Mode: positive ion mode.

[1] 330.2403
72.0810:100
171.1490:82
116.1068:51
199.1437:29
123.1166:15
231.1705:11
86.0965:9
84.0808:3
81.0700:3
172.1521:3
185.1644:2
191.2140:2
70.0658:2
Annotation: Ion formula probably C16H32N3O4+. This scan alone may not settle the call. Estimated probability 0.61. It comes off at 150 s.
Assigned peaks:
- m/z 231.1705 C11H23N2O3+ (C5H9NO lost)
- m/z 199.1437 C10H19N2O2+
- m/z 171.1490 C9H19N2O+
- m/z 123.1166 C9H15+
- m/z 116.1068 C6H14NO+
- m/z 86.0965 C5H12N+
- m/z 72.0810 C4H10N+
Chance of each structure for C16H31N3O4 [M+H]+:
- 0.11 Val-Val-Ile, CCC(C)C(NC(=O)C(NC(=O)C(N)C(C)C)C(C)C)C(=O)O
- 0.07 Val-Ile-Val, CCC(C)C(NC(=O)C(N)C(C)C)C(=O)NC(C(=O)O)C(C)C
- 0.82 not listed

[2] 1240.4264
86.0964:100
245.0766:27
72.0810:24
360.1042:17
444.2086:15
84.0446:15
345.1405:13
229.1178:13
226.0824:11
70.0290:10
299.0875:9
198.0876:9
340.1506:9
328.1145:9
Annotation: Fragments with one fitting formula: 86.0964 C5H12N+, 84.0446 C4H6NO+, 72.0810 C4H10N+, 70.0290 C3H4NO+. Commonly read as 86.0964 (leucine or isoleucine immonium), though other structures fit. Formula: undetermined. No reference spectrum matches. It comes off at 150 s.

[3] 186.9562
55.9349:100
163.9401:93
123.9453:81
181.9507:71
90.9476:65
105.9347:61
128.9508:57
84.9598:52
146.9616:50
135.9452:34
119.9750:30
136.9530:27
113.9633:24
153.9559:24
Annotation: Likely inorganic or metal-containing ion. Estimated probability 0.80. It comes off at 151 s.

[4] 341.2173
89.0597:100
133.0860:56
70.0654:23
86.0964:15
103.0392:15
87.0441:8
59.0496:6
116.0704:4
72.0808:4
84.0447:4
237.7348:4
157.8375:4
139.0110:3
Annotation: Formula candidates: C16H29N4O4+ (88% of fragment height). If right, neutral C16H28N4O4, [M+H]+. Assuming C16H29N4O4+: assigned ions: 116.0704 C5H10NO2+, 103.0392 C4H7O3+, 87.0441 C4H7O2+, 86.0964 C5H12N+, 70.0654 C4H8N+, 59.0496 C3H7O+. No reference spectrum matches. It comes off at 151 s.

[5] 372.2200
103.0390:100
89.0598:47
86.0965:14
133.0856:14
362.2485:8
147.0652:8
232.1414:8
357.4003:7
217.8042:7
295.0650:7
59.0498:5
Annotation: Formula candidates: C19H34NO4S+ (69% of fragment height). If right, neutral C19H33NO4S, [M+H]+. Assuming C19H34NO4S+: fragment formulas: 147.0652 C6H11O4+, 103.0390 C4H7O3+, 86.0965 C5H12N+, 59.0498 C3H7O+. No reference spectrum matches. It comes off at 152 s.

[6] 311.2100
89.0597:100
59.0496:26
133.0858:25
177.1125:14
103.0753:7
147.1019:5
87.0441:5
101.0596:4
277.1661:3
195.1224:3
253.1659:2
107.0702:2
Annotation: Fragments with one fitting formula: 133.0858 C6H13O3+, 103.0753 C5H11O2+, 89.0597 C4H9O2+, 59.0496 C3H7O+. Commonly read as 133.0858 (polyethylene glycol unit), 89.0597 (polyethylene glycol unit), though other structures fit. Formula: undetermined. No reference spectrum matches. It comes off at 153 s.

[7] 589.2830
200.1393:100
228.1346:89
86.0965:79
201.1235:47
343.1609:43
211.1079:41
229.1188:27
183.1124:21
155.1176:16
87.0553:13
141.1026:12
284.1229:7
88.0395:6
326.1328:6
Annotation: Ion C24H41N6O11+, likely [M+H]+ of C24H40N6O11; structure open. This scan alone may not settle the call. Estimated probability 0.78. It comes off at 153 s.
Assigned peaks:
- m/z 228.1346 C10H18N3O3+
- m/z 211.1079 C10H15N2O3+
- m/z 201.1235 C9H17N2O3+
- m/z 200.1393 C9H18N3O2+
- m/z 183.1124 C9H15N2O2+
- m/z 155.1176 C8H15N2O+
- m/z 141.1026 C7H13N2O+
- m/z 88.0395 C3H6NO2+
- m/z 87.0553 C3H7N2O+
- m/z 86.0965 C5H12N+

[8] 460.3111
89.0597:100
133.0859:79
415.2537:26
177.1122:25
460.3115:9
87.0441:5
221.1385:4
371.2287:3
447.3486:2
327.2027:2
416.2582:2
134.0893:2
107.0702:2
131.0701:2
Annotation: Tentatively PEG-10EO, CCOCCOCCOCCOCCOCCOCCOCCOCCOCCO (C20H42O10, [M+NH4]+). Estimated probability 0.55. It comes off at 156 s.
Assigned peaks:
- m/z 460.3115 C20H46NO10+ (precursor)
- m/z 415.2537 C18H39O10+ (C2H7N lost)
- m/z 177.1122 C8H17O4+
- m/z 133.0859 C6H13O3+
- m/z 89.0597 C4H9O2+
- m/z 87.0441 C4H7O2+
Chance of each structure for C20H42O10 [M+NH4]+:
- 0.55 PEG-10EO, CCOCCOCCOCCOCCOCCOCCOCCOCCOCCO
- 0.45 not listed

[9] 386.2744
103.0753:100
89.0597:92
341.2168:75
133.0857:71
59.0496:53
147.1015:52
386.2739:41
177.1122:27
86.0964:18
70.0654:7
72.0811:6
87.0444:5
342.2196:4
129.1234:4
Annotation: Ion formula probably C17H40NO8+. Estimated probability 0.59. It comes off at 156 s.
Assigned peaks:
- m/z 386.2739 C17H40NO8+ (precursor)
- m/z 341.2168 C15H33O8+ (C2H7N lost)
- m/z 177.1122 C8H17O4+
- m/z 147.1015 C7H15O3+
- m/z 133.0857 C6H13O3+
- m/z 103.0753 C5H11O2+
- m/z 89.0597 C4H9O2+
- m/z 87.0444 C4H7O2+
- m/z 59.0496 C3H7O+

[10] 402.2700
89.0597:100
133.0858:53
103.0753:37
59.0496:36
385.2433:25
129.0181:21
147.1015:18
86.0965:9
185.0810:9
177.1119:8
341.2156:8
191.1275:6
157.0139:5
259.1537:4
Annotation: Tentatively COCCOCCOCCOCCOCCOCCOCCOCCO (C17H36O9, [M+NH4]+). Estimated probability 0.68. It comes off at 156 s.
Assigned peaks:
- m/z 385.2433 C17H37O9+ (NH3 lost)
- m/z 341.2156 C15H33O8+ (C2H7NO lost)
- m/z 191.1275 C9H19O4+
- m/z 185.0810 C9H13O4+
- m/z 177.1119 C8H17O4+
- m/z 157.0139 C6H5O5+
- m/z 147.1015 C7H15O3+
- m/z 133.0858 C6H13O3+
- m/z 129.0181 C5H5O4+
- m/z 103.0753 C5H11O2+
- m/z 89.0597 C4H9O2+
- m/z 59.0496 C3H7O+
Chance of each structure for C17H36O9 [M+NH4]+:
- 0.68 COCCOCCOCCOCCOCCOCCOCCOCCO
- 0.32 not listed

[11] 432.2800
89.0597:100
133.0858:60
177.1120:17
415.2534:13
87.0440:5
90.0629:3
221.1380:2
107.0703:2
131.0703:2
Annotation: [M+NH4]+ of C18H38O10, probably Nonaethylene glycol, OCCOCCOCCOCCOCCOCCOCCOCCOCCO. Estimated probability 0.88. It comes off at 157 s.
Assigned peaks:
- m/z 415.2534 C18H39O10+ (NH3 lost)
- m/z 177.1120 C8H17O4+ (*CCOCCOCCOCCO)
- m/z 133.0858 C6H13O3+ (*CCOCCOCCO)
- m/z 89.0597 C4H9O2+ (*CCOCCO)
- m/z 87.0440 C4H7O2+
Chance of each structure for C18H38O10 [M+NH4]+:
- 0.88 Nonaethylene glycol, OCCOCCOCCOCCOCCOCCOCCOCCOCCO
- 0.12 not listed

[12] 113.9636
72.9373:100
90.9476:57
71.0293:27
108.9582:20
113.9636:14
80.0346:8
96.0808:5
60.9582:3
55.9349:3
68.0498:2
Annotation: Likely iron adduct ion: FeC2H4NO+. Estimated probability 0.97. It comes off at 157 s.

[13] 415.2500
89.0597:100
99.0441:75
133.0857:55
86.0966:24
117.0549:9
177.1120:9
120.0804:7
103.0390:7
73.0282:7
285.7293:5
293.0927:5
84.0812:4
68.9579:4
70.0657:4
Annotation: Fragments with one fitting formula: 120.0804 C8H10N+, 117.0549 C5H9O3+, 103.0390 C4H7O3+, 99.0441 C5H7O2+, 89.0597 C4H9O2+, 86.0966 C5H12N+, 73.0282 C3H5O2+. Commonly read as 89.0597 (polyethylene glycol unit), 86.0966 (leucine or isoleucine immonium), though other structures fit. Formula: undetermined. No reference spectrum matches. It comes off at 158 s.

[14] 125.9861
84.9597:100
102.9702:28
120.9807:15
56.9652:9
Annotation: Likely calcium adduct ion: CaC3H4NO2+. Estimated probability 0.65. It comes off at 158 s.

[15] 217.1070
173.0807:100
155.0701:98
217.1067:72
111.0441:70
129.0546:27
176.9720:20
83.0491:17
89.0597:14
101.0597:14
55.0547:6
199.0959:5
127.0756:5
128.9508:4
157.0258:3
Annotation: Tentatively Lactone G (AA-DEG), O=C1CCCCC(=O)OCCOCCO1 (C10H16O5, [M+H]+). Estimated probability 0.62. It comes off at 158 s.
Assigned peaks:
- m/z 217.1067 C10H17O5+ (precursor)
- m/z 199.0959 C10H15O4+ (H2O lost)
- m/z 173.0807 C8H13O4+ (C2H4O lost)
- m/z 155.0701 C8H11O3+ (C2H6O2 lost)
- m/z 129.0546 C6H9O3+ (C4H8O2 lost)
- m/z 127.0756 C7H11O2+ (C3H6O3 lost)
- m/z 111.0441 C6H7O2+
- m/z 101.0597 C5H9O2+
- m/z 89.0597 C4H9O2+
- m/z 83.0491 C5H7O+
- m/z 55.0547 C4H7+
Chance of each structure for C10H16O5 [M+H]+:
- 0.62 Lactone G (AA-DEG), O=C1CCCCC(=O)OCCOCCO1
- 0.38 not listed

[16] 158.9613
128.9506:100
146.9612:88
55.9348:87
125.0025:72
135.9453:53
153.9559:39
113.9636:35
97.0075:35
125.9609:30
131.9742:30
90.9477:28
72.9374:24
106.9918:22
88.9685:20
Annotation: Likely inorganic or metal-containing ion. Estimated probability 0.80. It comes off at 159 s.

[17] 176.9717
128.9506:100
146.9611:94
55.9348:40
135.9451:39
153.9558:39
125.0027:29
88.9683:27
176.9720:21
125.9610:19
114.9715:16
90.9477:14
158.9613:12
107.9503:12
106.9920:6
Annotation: Likely inorganic or metal-containing ion. Estimated probability 0.80. It comes off at 159 s.

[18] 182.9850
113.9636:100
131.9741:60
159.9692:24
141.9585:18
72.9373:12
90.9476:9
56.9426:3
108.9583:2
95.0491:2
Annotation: Likely inorganic or metal-containing ion. Estimated probability 0.80. It comes off at 159 s.

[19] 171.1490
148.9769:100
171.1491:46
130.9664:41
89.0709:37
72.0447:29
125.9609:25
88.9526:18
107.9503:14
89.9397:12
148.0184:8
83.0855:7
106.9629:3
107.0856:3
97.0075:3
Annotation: Ion formula probably C9H19N2O+. Much of the strong signal is not assigned to this ion. It comes off at 159 s.

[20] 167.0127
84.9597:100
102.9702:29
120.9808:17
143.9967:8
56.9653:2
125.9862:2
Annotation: Likely inorganic or metal-containing ion. Estimated probability 0.80. It comes off at 160 s.

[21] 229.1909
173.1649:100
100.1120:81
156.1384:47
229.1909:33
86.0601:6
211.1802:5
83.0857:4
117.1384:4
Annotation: [M+H]+ of C12H24N2O2, probably N-[6-(propanoylamino)hexyl]propanamide, CCC(=O)NCCCCCCNC(=O)CC. Estimated probability 0.74. It comes off at 160 s.
Assigned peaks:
- m/z 229.1909 C12H25N2O2+ (precursor)
- m/z 211.1802 C12H23N2O+ (H2O lost)
- m/z 173.1649 C9H21N2O+ (*NCCCCCCNC(=O)CC)
- m/z 156.1384 C9H18NO+ (*CCCCCCNC(=O)CC)
- m/z 100.1120 C6H14N+
- m/z 86.0601 C4H8NO+ (*CNC(=O)CC)
Chance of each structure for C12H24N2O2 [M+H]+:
- 0.74 N-[6-(propanoylamino)hexyl]propanamide, CCC(=O)NCCCCCCNC(=O)CC
- 0.26 not listed

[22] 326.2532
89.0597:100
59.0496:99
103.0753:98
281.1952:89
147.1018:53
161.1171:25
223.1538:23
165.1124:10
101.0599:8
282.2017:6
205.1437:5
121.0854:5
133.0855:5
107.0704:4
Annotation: Ion formula probably C15H36NO6+. Estimated probability 0.62. It comes off at 160 s.
Assigned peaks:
- m/z 281.1952 C13H29O6+ (C2H7N lost)
- m/z 223.1538 C10H23O5+
- m/z 165.1124 C7H17O4+
- m/z 161.1171 C8H17O3+
- m/z 147.1018 C7H15O3+
- m/z 133.0855 C6H13O3+
- m/z 121.0854 C5H13O3+
- m/z 107.0704 C4H11O3+
- m/z 103.0753 C5H11O2+
- m/z 101.0599 C5H9O2+
- m/z 89.0597 C4H9O2+
- m/z 59.0496 C3H7O+

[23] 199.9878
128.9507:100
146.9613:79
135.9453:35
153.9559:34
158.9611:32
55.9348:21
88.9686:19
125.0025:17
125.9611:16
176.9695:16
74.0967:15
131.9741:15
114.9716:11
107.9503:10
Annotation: Likely inorganic or metal-containing ion. Estimated probability 0.80. It comes off at 160 s.

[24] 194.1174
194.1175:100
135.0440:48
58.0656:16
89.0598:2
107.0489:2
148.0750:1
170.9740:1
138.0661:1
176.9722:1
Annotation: Tentatively (4-carboxyphenyl)methyl-trimethylazanium, C[N+](C)(C)Cc1ccc(C(=O)O)cc1 (C11H16NO2, [M]+). Estimated probability 0.57. It comes off at 161 s.
Assigned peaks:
- m/z 194.1175 C11H16NO2+ (precursor)
- m/z 135.0440 C8H7O2+ (C3H9N lost)
- m/z 58.0656 C3H8N+
Chance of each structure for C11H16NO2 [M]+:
- 0.57 (4-carboxyphenyl)methyl-trimethylazanium, C[N+](C)(C)Cc1ccc(C(=O)O)cc1
- 0.06 (3-carboxyphenyl)methyl-trimethylazanium, C[N+](C)(C)Cc1cccc(C(=O)O)c1
- 0.37 not listed

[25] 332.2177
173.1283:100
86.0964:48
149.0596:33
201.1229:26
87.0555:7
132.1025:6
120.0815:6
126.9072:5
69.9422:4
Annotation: [M+H]+ of C15H29N3O5; a weak lead is Ser-Ile-Leu, CCC(C)C(NC(=O)C(N)CO)C(=O)NC(CC(C)C)C(=O)O or something close to it. Estimated probability 0.51. It comes off at 162 s.
Assigned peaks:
- m/z 201.1229 C9H17N2O3+
- m/z 173.1283 C8H17N2O2+
- m/z 149.0596 C9H9O2+
- m/z 132.1025 C6H14NO2+
- m/z 120.0815 C8H10N+
- m/z 87.0555 C3H7N2O+
- m/z 86.0964 C5H12N+
Chance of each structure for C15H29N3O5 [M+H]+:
- 0.16 Ser-Ile-Ile, CCC(C)C(NC(=O)C(NC(=O)C(N)CO)C(C)CC)C(=O)O
- 0.10 Ser-Ile-Leu, CCC(C)C(NC(=O)C(N)CO)C(=O)NC(CC(C)C)C(=O)O
- 0.04 Ser-Leu-Leu, CC(C)CC(NC(=O)C(CC(C)C)NC(=O)C(N)CO)C(=O)O
- 0.04 Ser-Leu-Ile, CCC(C)C(NC(=O)C(CC(C)C)NC(=O)C(N)CO)C(=O)O
- 0.66 not listed

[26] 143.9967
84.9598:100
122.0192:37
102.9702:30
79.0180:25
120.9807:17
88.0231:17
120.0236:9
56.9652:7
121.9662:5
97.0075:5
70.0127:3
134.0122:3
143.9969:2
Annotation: Likely inorganic or metal-containing ion. This scan alone may not settle the call. Estimated probability 0.78. It comes off at 162 s.

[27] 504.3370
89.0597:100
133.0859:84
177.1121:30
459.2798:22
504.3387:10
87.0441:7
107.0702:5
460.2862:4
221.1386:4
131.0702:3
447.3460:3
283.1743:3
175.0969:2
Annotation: Tentatively CCOCCOCCOCCOCCOCCOCCOCCOCCOCCOCCO (C22H46O11, [M+NH4]+). Estimated probability 0.64. It comes off at 164 s.
Assigned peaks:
- m/z 504.3387 C22H50NO11+ (precursor)
- m/z 459.2798 C20H43O11+ (C2H7N lost)
- m/z 221.1386 C10H21O5+
- m/z 177.1121 C8H17O4+
- m/z 133.0859 C6H13O3+
- m/z 107.0702 C4H11O3+
- m/z 89.0597 C4H9O2+
- m/z 87.0441 C4H7O2+
Chance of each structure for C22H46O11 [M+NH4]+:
- 0.64 CCOCCOCCOCCOCCOCCOCCOCCOCCOCCOCCO
- 0.03 OCCOCCOCCOCCOCCCCOCCOCCOCCOCCOCCO
- 0.33 not listed

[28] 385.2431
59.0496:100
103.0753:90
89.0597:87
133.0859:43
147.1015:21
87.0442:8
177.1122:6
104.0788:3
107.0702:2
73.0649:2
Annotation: [M+H]+ of C17H36O9, probably COCCOCCOCCOCCOCCOCCOCCOCCO. Likely class: Organooxygen compounds. Estimated probability 0.71. It comes off at 167 s.
Assigned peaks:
- m/z 177.1122 C8H17O4+
- m/z 147.1015 C7H15O3+ (*CCOCCOCCOC)
- m/z 133.0859 C6H13O3+
- m/z 103.0753 C5H11O2+ (*CCOCCOC)
- m/z 89.0597 C4H9O2+
- m/z 87.0442 C4H7O2+
- m/z 59.0496 C3H7O+
Chance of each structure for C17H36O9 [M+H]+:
- 0.71 COCCOCCOCCOCCOCCOCCOCCOCCO
- 0.29 not listed

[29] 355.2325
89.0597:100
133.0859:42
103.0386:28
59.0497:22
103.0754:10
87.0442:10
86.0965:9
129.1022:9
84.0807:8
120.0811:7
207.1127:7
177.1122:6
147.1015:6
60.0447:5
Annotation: [M+H]+ of C16H34O8; a weak lead is COCCOCCOCCOCCOCCOCCOCCCO or something close to it. Estimated probability 0.50. It comes off at 167 s.
Assigned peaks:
- m/z 177.1122 C8H17O4+
- m/z 147.1015 C7H15O3+
- m/z 133.0859 C6H13O3+
- m/z 103.0754 C5H11O2+
- m/z 103.0386 C4H7O3+
- m/z 89.0597 C4H9O2+
- m/z 87.0442 C4H7O2+
- m/z 59.0497 C3H7O+
Chance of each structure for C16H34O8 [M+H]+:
- 0.23 COCCOCCOCCOCCOCCOCCOCCOC
- 0.05 COCCOCCOCCOCCOCCOCCOCCCO
- 0.72 not listed

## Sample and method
Species: Homo sapiens
MS platform: Q Exactive
Run details: material: saliva; extract: 80% methanol; time: 12:00 h
Data set: SEED - Saliva Dataset
Accession: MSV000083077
